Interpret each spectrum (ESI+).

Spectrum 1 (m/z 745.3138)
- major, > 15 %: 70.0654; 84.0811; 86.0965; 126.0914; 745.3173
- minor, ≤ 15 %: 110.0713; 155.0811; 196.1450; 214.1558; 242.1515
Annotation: Fragments with one fitting formula: 126.0914 C7H12NO+, 110.0713 C5H8N3+, 86.0965 C5H12N+, 84.0811 C5H10N+, 70.0654 C4H8N+. Often a marker: 86.0965 (leucine or isoleucine immonium), 84.0811 (lysine or pipecolate immonium), 70.0654 (proline immonium); isomers are possible. Formula: undetermined. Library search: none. tR 2.1 min.

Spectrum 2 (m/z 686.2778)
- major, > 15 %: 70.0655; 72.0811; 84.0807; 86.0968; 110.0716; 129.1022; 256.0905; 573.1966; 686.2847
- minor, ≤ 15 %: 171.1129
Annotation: Fragments with one fitting formula: 110.0716 C5H8N3+, 86.0968 C5H12N+, 84.0807 C5H10N+, 72.0811 C4H10N+, 70.0655 C4H8N+. Often a marker: 110.0716 (histidine immonium), 86.0968 (leucine or isoleucine immonium), 84.0807 (lysine or pipecolate immonium); isomers are possible. Formula: undetermined. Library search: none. tR 2.4 min.

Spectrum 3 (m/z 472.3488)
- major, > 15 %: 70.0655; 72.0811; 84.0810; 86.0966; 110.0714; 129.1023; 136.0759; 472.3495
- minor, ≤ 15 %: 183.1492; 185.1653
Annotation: Tentative composition C23H46N5O5+. tR 2.6 min.
Annotated peaks: m/z 70.0655 C4H8N+; m/z 72.0811 C4H10N+; m/z 84.0810 C5H10N+; m/z 86.0966 C5H12N+; m/z 110.0714 C5H8N3+; m/z 136.0759 C8H10NO+; m/z 183.1492 C10H19N2O+; m/z 185.1653 C10H21N2O+; m/z 472.3495 C23H46N5O5+ (precursor)

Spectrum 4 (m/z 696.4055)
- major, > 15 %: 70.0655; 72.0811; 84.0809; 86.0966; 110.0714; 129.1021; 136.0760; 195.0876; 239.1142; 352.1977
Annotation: Fragments with one fitting formula: 136.0760 C8H10NO+, 110.0714 C5H8N3+, 86.0966 C5H12N+, 84.0809 C5H10N+, 72.0811 C4H10N+, 70.0655 C4H8N+. Often a marker: 136.0760 (tyrosine immonium), 110.0714 (histidine immonium), 86.0966 (leucine or isoleucine immonium); isomers are possible. Formula: undetermined. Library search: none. tR 2.6 min.

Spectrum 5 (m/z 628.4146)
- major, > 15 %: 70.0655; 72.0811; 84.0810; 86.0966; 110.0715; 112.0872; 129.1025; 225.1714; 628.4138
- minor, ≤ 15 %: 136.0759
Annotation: Fragments with one fitting formula: 136.0759 C8H10NO+, 112.0872 C5H10N3+, 110.0715 C5H8N3+, 86.0966 C5H12N+, 84.0810 C5H10N+, 72.0811 C4H10N+, 70.0655 C4H8N+. Often a marker: 110.0715 (histidine immonium), 86.0966 (leucine or isoleucine immonium), 84.0810 (lysine or pipecolate immonium); isomers are possible. Formula: undetermined. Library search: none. tR 2.7 min.

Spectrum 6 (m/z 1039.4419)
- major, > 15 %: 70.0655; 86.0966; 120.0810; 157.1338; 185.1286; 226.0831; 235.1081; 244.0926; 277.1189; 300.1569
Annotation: Fragments with one fitting formula: 157.1338 C8H17N2O+, 120.0810 C8H10N+, 86.0966 C5H12N+, 70.0655 C4H8N+. Often a marker: 120.0810 (phenylalanine immonium), 86.0966 (leucine or isoleucine immonium), 70.0655 (proline immonium); isomers are possible. Formula: undetermined. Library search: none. tR 3.1 min.

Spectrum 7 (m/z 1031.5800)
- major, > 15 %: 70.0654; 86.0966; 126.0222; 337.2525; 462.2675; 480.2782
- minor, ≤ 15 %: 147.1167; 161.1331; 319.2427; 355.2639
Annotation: Fragments with one fitting formula: 161.1331 C12H17+, 147.1167 C11H15+, 86.0966 C5H12N+, 70.0654 C4H8N+. Often a marker: 86.0966 (leucine or isoleucine immonium), 70.0654 (proline immonium); isomers are possible. Formula: undetermined. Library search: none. tR 3.7 min.

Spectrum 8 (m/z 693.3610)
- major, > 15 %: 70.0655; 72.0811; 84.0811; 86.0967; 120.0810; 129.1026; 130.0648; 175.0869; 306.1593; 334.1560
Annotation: Fragments with one fitting formula: 130.0648 C9H8N+, 120.0810 C8H10N+, 86.0967 C5H12N+, 84.0811 C5H10N+, 72.0811 C4H10N+, 70.0655 C4H8N+. Often a marker: 130.0648 (indole methylene), 120.0810 (phenylalanine immonium), 86.0967 (leucine or isoleucine immonium); isomers are possible. Formula: undetermined. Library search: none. tR 3.7 min.

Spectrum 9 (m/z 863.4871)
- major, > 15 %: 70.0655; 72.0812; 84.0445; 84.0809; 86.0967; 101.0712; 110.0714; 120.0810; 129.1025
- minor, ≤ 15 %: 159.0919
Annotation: Fragments with one fitting formula: 159.0919 C10H11N2+, 120.0810 C8H10N+, 110.0714 C5H8N3+, 101.0712 C4H9N2O+, 86.0967 C5H12N+, 84.0809 C5H10N+, 84.0445 C4H6NO+, 72.0812 C4H10N+, 70.0655 C4H8N+. Often a marker: 120.0810 (phenylalanine immonium), 110.0714 (histidine immonium), 86.0967 (leucine or isoleucine immonium); isomers are possible. Formula: undetermined. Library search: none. tR 4.2 min.

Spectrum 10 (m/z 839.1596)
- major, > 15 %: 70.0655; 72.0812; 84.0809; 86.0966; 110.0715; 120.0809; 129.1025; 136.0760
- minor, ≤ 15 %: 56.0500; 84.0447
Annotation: Fragments with one fitting formula: 136.0760 C8H10NO+, 120.0809 C8H10N+, 110.0715 C5H8N3+, 86.0966 C5H12N+, 84.0809 C5H10N+, 84.0447 C4H6NO+, 72.0812 C4H10N+, 70.0655 C4H8N+, 56.0500 C3H6N+. Often a marker: 136.0760 (tyrosine immonium), 120.0809 (phenylalanine immonium), 110.0715 (histidine immonium); isomers are possible. Formula: undetermined. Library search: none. tR 4.2 min.

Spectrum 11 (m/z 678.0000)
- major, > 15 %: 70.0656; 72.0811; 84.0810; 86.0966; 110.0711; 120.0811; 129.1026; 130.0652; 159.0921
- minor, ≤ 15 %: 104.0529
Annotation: Fragments with one fitting formula: 159.0921 C10H11N2+, 130.0652 C9H8N+, 120.0811 C8H10N+, 110.0711 C5H8N3+, 86.0966 C5H12N+, 84.0810 C5H10N+, 72.0811 C4H10N+, 70.0656 C4H8N+. Often a marker: 159.0921 (tryptophan immonium), 130.0652 (indole methylene), 120.0811 (phenylalanine immonium); isomers are possible. Formula: undetermined. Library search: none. tR 4.3 min.

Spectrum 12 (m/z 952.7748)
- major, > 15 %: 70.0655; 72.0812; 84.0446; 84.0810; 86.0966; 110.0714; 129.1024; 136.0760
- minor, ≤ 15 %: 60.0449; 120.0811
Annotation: Fragments with one fitting formula: 136.0760 C8H10NO+, 120.0811 C8H10N+, 110.0714 C5H8N3+, 86.0966 C5H12N+, 84.0810 C5H10N+, 84.0446 C4H6NO+, 72.0812 C4H10N+, 70.0655 C4H8N+, 60.0449 C2H6NO+. Often a marker: 136.0760 (tyrosine immonium), 110.0714 (histidine immonium), 86.0966 (leucine or isoleucine immonium); isomers are possible. Formula: undetermined. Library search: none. tR 4.5 min.

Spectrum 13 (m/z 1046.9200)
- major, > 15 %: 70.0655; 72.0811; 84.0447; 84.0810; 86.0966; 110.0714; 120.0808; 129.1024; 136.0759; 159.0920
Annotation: Fragments with one fitting formula: 159.0920 C10H11N2+, 136.0759 C8H10NO+, 120.0808 C8H10N+, 110.0714 C5H8N3+, 86.0966 C5H12N+, 84.0810 C5H10N+, 84.0447 C4H6NO+, 72.0811 C4H10N+, 70.0655 C4H8N+. Often a marker: 159.0920 (tryptophan immonium), 136.0759 (tyrosine immonium), 120.0808 (phenylalanine immonium); isomers are possible. Formula: undetermined. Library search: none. tR 4.7 min.

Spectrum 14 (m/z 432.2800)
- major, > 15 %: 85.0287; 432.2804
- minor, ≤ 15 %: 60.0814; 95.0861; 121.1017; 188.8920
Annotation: Tentative composition C24H40NaO5+. What was isolated is the M+1 isotope of that ion. tR 4.8 min.

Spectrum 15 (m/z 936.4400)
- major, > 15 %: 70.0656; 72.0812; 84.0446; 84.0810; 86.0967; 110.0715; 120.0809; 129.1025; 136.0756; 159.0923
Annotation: Fragments with one fitting formula: 159.0923 C10H11N2+, 120.0809 C8H10N+, 110.0715 C5H8N3+, 86.0967 C5H12N+, 84.0810 C5H10N+, 84.0446 C4H6NO+, 72.0812 C4H10N+, 70.0656 C4H8N+. Often a marker: 159.0923 (tryptophan immonium), 120.0809 (phenylalanine immonium), 110.0715 (histidine immonium); isomers are possible. Formula: undetermined. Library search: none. tR 4.9 min.

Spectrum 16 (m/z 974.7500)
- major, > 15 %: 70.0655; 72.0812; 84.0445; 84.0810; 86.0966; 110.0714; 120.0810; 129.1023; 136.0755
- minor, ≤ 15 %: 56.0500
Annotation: Fragments with one fitting formula: 120.0810 C8H10N+, 110.0714 C5H8N3+, 86.0966 C5H12N+, 84.0810 C5H10N+, 84.0445 C4H6NO+, 72.0812 C4H10N+, 70.0655 C4H8N+, 56.0500 C3H6N+. Often a marker: 120.0810 (phenylalanine immonium), 110.0714 (histidine immonium), 86.0966 (leucine or isoleucine immonium); isomers are possible. Formula: undetermined. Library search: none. tR 5.2 min.

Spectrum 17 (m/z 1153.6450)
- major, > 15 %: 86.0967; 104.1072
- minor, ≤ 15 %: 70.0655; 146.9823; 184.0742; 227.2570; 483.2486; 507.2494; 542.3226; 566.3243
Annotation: Fragments with one fitting formula: 104.1072 C5H14NO+, 86.0967 C5H12N+. Often a marker: 104.1072 (choline); isomers are possible. Formula: undetermined. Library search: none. tR 6.0 min.

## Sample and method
Source: Mus musculus
Acquired on: Q Exactive
Sample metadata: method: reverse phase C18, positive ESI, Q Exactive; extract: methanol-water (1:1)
Title: ABX 3D Mouse Plates 1-16
